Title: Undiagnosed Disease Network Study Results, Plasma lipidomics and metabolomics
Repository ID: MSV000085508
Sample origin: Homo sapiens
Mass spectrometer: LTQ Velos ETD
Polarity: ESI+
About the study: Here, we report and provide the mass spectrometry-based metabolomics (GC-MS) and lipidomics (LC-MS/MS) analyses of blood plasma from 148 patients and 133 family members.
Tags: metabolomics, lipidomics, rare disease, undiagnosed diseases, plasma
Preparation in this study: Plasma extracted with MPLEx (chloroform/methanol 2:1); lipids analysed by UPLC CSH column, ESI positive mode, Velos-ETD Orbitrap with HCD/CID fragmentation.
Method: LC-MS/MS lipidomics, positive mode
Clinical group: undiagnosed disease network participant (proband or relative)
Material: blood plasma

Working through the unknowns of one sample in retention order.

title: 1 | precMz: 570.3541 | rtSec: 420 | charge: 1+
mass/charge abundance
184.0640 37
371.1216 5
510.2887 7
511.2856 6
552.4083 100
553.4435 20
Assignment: Ion formula probably C30H53NO7P+. This scan alone may not settle the call. Much of the strong signal is not assigned to this ion.

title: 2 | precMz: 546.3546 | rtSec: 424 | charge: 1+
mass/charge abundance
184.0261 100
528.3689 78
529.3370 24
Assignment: Ion formula C28H53NO7P+; adduct and structure open. This scan alone may not settle the call. Much of the strong signal is not assigned to this ion.

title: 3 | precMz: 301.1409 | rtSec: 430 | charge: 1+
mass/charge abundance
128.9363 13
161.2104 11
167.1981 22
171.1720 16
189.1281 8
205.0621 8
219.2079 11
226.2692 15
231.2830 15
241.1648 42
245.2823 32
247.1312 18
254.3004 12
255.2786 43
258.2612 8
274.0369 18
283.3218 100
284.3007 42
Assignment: Ion formula C16H22NaO4+; adduct and structure open. Another ion of the same compound would help confirm this. Much of the strong signal is not assigned to this ion.

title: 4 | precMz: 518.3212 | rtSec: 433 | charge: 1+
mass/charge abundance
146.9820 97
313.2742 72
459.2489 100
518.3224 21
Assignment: Tentatively the lipid LPC 16:0 (C24H50NO7P, [M+Na]+).
Fragment ions: 518.3224: precursor; 459.2489: C21H41NaO7P+ (loss of C3H9N); 313.2742: C19H37O3+; 146.9820: C2H5NaO4P+

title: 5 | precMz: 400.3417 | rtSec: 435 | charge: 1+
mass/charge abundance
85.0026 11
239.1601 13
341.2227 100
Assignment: Ion formula C23H46NO4+; adduct and structure open. This scan alone may not settle the call. Much of the strong signal is not assigned to this ion.

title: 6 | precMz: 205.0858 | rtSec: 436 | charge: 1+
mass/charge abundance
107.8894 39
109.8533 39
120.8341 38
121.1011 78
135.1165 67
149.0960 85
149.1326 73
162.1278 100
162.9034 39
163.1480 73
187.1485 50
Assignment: Ion formula probably C12H13O3+. This scan alone may not settle the call.

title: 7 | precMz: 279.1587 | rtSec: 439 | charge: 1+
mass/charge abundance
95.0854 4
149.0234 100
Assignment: Tentatively Dibutyl phthalate, CCCCOC(=O)c1ccccc1C(=O)OCCCC or a related isomer (C16H22O4, [M+H]+). Likely class: Benzene and substituted derivatives.
Candidates for C16H22O4 [M+H]+, with the chance of each: Dibutyl phthalate, CCCCOC(=O)c1ccccc1C(=O)OCCCC: 52%; Diisobutyl phthalate, CC(C)COC(=O)c1ccccc1C(=O)OCC(C)C: 7%; MEHP, CCCCC(CC)COC(=O)c1ccccc1C(=O)O: 5%; none of these: 36%
Fragment ions: 149.0234: C8H5O3+; 95.0854: C7H11+

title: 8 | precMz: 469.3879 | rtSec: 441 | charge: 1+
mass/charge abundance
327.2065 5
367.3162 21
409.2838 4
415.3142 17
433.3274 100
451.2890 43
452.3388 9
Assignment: Ion formula probably C28H53O5+. This scan alone may not settle the call. Much of the strong signal is not assigned to this ion.

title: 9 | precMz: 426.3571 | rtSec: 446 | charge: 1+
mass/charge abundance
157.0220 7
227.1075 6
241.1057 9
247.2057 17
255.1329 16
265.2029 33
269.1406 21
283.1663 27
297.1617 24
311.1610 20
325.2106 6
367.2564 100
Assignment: Ion formula C25H48NO4+; adduct and structure open. This scan alone may not settle the call. Much of the strong signal is not assigned to this ion.

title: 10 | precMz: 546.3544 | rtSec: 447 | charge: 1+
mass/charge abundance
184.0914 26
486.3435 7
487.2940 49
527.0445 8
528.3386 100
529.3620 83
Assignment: Ion formula C28H53NO7P+; adduct and structure open. This scan alone may not settle the call. Much of the strong signal is not assigned to this ion.

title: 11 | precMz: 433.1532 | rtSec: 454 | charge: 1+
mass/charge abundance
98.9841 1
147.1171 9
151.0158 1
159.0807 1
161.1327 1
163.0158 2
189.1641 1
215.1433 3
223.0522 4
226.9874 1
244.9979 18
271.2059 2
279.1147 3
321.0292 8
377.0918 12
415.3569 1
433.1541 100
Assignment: Precursor loses C4H8 to 377.0918. Small ions: 161.1327 C12H17+, 147.1171 C11H15+. Ranked ion formulas (unconfirmed): C24H27NaO4P+ (97% of fragment height). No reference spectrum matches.

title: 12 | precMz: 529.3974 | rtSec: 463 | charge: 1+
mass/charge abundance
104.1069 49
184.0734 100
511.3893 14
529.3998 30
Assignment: Precursor loses H2O to 511.3893. Ranked ion formulas (unconfirmed): C25H58N2O7P+ (96% of fragment height). Under C25H58N2O7P+: assigned ions: 511.3893 C25H56N2O6P+, 184.0734 C5H15NO4P+, 104.1069 C5H14NO+. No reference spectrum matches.

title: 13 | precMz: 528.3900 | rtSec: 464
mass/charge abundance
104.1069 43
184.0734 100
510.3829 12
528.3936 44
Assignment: Precursor loses H2O to 510.3829. Small ions: 104.1069 C5H14NO+. Possible markers: 104.1069 (choline). Formula: undetermined. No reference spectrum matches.

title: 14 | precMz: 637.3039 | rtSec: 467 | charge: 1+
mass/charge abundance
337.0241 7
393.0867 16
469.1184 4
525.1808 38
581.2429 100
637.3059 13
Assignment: Ion formula probably C33H51O8P2+. Another ion of the same compound would help confirm this.
Fragment ions: 637.3059: precursor; 581.2429: C29H43O8P2+ (loss of C4H8); 525.1808: C25H35O8P2+; 469.1184: C21H27O8P2+; 393.0867: C15H23O8P2+; 337.0241: C11H15O8P2+

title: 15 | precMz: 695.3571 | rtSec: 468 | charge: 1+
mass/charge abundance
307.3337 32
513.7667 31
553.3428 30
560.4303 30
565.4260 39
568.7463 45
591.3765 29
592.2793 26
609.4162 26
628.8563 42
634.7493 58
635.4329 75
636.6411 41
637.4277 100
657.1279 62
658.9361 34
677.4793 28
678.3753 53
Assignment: Ion formula probably C35H57N2O8P2+. Another ion of the same compound would help confirm this.

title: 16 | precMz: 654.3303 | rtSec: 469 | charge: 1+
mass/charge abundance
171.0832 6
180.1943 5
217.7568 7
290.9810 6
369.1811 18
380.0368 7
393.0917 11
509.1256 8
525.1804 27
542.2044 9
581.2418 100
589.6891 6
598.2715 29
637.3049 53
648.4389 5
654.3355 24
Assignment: Ion formula probably C33H54NO8P2+.
Fragment ions: 654.3355: precursor; 637.3049: C33H51O8P2+ (loss of NH3); 598.2715: C29H46NO8P2+ (loss of C4H8); 581.2418: C29H43O8P2+ (loss of C4H11N); 542.2044: C25H38NO8P2+; 525.1804: C25H35O8P2+; 369.1811: C19H30O5P+; 290.9810: C9H9O7P2+

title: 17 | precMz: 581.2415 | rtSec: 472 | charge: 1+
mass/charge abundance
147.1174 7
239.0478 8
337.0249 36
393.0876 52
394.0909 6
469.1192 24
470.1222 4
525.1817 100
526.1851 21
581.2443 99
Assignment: Precursor loses C4H8 to 525.1817. Small ions: 147.1174 C11H15+. Formula: undetermined. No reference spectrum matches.

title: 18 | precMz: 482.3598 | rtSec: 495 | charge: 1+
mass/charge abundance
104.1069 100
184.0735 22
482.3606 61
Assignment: Probably LPC O-16:0, C24H52NO6P, as [M+H]+.
Fragment ions: 482.3606: precursor; 184.0735: C5H15NO4P+; 104.1069: C5H14NO+

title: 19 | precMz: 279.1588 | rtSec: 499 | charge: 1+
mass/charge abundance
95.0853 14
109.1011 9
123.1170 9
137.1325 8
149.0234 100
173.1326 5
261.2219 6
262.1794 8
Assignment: C16H23O4+; most likely C16H22O4 as [M+H]+. No structure assigned. Likely class: Benzene and substituted derivatives.
Candidates for C16H22O4 [M+H]+, with the chance of each: Dibutyl phthalate, CCCCOC(=O)c1ccccc1C(=O)OCCCC: 30%; Diisobutyl phthalate, CC(C)COC(=O)c1ccccc1C(=O)OCC(C)C: 7%; MEHP, CCCCC(CC)COC(=O)c1ccccc1C(=O)O: 5%; none of these: 58%
Fragment ions: 173.1326: C13H17+; 149.0234: C8H5O3+; 137.1325: C10H17+; 123.1170: C9H15+; 109.1011: C8H13+; 95.0853: C7H11+

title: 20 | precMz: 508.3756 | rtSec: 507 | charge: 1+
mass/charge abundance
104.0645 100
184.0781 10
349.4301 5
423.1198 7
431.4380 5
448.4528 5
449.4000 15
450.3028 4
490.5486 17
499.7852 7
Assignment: Ion formula probably C26H55NO6P+. Much of the strong signal is not assigned to this ion.

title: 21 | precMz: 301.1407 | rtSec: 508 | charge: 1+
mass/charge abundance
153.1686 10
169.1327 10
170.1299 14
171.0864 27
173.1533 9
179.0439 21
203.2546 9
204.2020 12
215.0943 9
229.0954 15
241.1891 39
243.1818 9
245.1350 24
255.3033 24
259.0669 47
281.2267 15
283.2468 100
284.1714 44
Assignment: Ion formula C16H22NaO4+; adduct and structure open. Another ion of the same compound would help confirm this. Much of the strong signal is not assigned to this ion.

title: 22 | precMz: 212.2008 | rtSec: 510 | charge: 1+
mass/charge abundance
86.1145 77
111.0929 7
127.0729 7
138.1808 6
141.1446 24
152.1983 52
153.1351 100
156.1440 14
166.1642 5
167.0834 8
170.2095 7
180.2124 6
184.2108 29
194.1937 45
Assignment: Ion formula probably C13H26NO+. This scan alone may not settle the call. Much of the strong signal is not assigned to this ion.

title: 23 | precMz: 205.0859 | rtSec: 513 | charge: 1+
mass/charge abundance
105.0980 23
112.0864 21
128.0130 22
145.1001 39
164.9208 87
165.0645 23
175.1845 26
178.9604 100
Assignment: Likely inorganic or metal-containing ion. This scan alone may not settle the call.

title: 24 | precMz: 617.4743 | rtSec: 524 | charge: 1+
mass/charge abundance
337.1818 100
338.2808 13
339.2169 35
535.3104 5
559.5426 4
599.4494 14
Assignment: Ion formula probably C36H66NaO6+. This scan alone may not settle the call.

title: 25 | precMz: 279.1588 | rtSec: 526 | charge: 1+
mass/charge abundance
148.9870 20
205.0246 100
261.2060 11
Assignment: Ion formula C16H23O4+; adduct and structure open. This scan alone may not settle the call. Much of the strong signal is not assigned to this ion.
